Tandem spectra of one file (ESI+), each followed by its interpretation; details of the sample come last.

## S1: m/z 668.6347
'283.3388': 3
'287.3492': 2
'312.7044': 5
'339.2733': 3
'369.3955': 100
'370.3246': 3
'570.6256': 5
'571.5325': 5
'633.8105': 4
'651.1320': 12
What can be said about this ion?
Tentative composition C45H82NO2+. RT = 1774 s

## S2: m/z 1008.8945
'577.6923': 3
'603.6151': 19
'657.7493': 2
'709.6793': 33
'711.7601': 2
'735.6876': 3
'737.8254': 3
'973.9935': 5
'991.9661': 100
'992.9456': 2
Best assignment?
Tentative composition C65H118NO6+. A better scan would help confirm this. Some main peaks are unassigned, so the spectrum may be mixed. RT = 1757 s

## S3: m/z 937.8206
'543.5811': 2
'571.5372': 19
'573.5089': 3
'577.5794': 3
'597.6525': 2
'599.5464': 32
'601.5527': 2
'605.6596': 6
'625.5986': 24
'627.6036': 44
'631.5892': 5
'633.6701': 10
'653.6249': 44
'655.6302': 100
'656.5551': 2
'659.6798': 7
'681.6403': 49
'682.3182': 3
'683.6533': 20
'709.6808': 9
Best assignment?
Tentative composition C59H110NaO6+. This ion alone may not settle the call. RT = 1787 s

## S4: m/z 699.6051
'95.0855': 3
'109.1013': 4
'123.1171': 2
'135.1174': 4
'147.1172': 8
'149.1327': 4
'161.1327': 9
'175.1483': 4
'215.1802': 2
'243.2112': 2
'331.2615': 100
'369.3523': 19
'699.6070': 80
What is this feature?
Probably CE 20:2, C47H80O2, as [M+Na]+. RT = 1781 s.
Peak assignments: m/z 109.1013 C8H13+ | m/z 135.1174 C10H15+ | m/z 147.1172 C11H15+ | m/z 149.1327 C11H17+ | m/z 161.1327 C12H17+ | m/z 175.1483 C13H19+ | m/z 331.2615 C20H36NaO2+ | m/z 369.3523 C27H45+ | m/z 699.6070 C47H80NaO2+ precursor

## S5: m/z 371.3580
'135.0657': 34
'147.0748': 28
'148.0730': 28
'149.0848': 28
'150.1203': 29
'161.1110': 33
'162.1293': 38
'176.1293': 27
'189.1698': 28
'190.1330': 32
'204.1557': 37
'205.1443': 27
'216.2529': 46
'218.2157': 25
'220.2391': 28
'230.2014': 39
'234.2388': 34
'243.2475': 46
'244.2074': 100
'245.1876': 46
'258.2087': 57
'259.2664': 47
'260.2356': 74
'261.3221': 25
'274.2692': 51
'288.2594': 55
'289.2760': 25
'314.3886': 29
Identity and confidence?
Tentative composition C27H45+. What was isolated is the M+2 isotope of that ion. RT = 1777 s

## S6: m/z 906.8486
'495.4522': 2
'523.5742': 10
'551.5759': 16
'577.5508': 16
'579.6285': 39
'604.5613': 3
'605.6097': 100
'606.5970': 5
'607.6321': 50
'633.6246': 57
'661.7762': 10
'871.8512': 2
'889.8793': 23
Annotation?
Tentative composition C57H112NO6+. RT = 1784 s

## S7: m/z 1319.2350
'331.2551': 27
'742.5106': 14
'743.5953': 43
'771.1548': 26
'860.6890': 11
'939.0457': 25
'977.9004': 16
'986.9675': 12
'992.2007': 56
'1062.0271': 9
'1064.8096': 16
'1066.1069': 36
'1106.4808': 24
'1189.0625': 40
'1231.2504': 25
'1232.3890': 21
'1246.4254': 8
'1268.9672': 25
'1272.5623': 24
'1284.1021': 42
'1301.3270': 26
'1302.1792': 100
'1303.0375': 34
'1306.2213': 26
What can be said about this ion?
Ion formula C90H160NO4+; adduct and structure open. This ion alone may not settle the call. Some main peaks are unassigned, so the spectrum may be mixed. RT = 1777 s

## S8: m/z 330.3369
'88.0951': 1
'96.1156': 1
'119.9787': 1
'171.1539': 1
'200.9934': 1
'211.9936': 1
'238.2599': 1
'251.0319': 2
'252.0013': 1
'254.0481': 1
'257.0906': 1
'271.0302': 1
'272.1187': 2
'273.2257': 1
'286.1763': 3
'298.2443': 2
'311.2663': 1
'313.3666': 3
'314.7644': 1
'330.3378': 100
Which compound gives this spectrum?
Tentative composition C20H44NO2+. RT = 1767 s

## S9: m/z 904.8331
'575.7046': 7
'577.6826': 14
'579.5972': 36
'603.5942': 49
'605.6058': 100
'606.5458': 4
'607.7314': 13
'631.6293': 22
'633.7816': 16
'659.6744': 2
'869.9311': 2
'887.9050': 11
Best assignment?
Tentative composition C57H110NO6+. RT = 1759 s

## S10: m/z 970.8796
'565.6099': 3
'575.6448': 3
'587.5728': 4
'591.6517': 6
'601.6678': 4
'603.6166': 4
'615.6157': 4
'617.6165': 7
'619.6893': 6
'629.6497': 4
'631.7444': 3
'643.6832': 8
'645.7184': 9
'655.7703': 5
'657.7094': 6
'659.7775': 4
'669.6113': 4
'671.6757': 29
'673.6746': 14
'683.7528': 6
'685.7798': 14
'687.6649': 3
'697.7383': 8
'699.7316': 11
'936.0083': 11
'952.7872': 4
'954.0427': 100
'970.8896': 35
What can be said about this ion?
Tentative composition C62H116NO6+. Some main peaks are unassigned, so the spectrum may be mixed. RT = 1769 s

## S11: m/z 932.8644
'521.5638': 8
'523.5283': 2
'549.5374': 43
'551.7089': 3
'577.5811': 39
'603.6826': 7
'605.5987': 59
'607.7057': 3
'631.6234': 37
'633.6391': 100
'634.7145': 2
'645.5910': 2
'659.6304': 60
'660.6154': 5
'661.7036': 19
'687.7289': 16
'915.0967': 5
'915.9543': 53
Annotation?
Tentative composition C59H114NO6+. A better scan would help confirm this. RT = 1779 s

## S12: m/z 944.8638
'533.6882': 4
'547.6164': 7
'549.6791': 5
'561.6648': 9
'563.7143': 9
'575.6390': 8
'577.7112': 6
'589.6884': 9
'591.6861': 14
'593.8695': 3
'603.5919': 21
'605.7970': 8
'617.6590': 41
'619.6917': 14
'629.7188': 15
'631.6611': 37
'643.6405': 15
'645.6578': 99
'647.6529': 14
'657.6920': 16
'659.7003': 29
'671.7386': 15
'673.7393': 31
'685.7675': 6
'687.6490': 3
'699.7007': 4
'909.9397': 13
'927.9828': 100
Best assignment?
Ion formula C60H114NO6+; adduct and structure open. RT = 1764 s

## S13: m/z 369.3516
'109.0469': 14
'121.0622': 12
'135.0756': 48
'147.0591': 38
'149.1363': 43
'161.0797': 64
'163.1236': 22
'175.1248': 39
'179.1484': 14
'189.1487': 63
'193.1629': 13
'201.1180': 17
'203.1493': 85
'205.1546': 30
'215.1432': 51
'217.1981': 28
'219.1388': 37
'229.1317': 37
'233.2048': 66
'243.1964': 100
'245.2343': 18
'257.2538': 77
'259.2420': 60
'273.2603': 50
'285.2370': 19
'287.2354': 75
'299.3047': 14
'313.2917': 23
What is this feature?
Ion formula C27H45+; adduct and structure open. A better scan would help confirm this. Some main peaks are unassigned, so the spectrum may be mixed. RT = 1768 s

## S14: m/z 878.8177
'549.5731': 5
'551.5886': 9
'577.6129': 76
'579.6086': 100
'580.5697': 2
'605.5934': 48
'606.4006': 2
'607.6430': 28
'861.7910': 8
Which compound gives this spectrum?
Tentative composition C55H108NO6+. RT = 1761 s.
Peak assignments: m/z 579.6086 C39H79O2+ | m/z 607.6430 C41H83O2+ | m/z 861.7910 C55H105O6+

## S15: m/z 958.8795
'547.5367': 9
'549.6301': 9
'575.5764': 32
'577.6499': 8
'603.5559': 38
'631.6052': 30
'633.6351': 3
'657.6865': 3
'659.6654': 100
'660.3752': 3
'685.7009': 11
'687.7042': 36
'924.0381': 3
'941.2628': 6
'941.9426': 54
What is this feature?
Tentative composition C61H116NO6+. RT = 1776 s

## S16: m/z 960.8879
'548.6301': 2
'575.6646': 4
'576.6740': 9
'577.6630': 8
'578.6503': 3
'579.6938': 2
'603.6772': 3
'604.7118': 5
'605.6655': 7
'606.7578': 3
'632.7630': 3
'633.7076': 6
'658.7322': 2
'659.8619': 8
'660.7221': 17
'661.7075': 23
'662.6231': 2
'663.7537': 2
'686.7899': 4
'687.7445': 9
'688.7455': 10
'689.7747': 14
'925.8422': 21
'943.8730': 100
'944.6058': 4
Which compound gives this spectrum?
Tentative composition C61H116NO6+. What was isolated is the M+2 isotope of that ion. RT = 1786 s

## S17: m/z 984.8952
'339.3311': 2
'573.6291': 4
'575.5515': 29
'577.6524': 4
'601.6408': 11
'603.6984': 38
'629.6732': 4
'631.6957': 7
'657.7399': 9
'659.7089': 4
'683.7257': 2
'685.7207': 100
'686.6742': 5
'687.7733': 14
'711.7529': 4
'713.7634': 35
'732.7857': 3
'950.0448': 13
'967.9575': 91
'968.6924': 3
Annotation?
Tentative composition C63H118NO6+. RT = 1781 s

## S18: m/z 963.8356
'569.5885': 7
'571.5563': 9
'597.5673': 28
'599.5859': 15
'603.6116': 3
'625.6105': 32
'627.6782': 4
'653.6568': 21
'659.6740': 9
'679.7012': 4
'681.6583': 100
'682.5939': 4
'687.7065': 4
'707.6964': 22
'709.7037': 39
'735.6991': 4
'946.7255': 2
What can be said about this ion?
Tentative composition C61H112NaO6+. A better scan would help confirm this. RT = 1782 s

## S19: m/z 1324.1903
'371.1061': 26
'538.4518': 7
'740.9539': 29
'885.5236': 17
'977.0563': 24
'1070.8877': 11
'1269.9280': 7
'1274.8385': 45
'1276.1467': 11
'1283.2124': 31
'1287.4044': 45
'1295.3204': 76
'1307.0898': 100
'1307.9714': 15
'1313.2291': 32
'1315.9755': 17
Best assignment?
Ion formula C90H156NaO4+; adduct and structure open. This ion alone may not settle the call. Some main peaks are unassigned, so the spectrum may be mixed. RT = 1774 s

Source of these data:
Organism or sample type: Homo sapiens
Instrument: LTQ Orbitrap Velos
Study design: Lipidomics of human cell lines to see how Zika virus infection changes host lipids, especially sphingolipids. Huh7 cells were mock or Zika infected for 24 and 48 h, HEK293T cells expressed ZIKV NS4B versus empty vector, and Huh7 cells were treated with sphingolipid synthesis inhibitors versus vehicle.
Method: positive ion mode lipidomics, LC-MS/MS
Strain: Huh7 cell line
Material: cultured cells (lipid extract)
Treatment: vehicle (DMSO)
Time: 72 h
Dataset: A global lipid map defines a network essential for Zika virus replication
Accession: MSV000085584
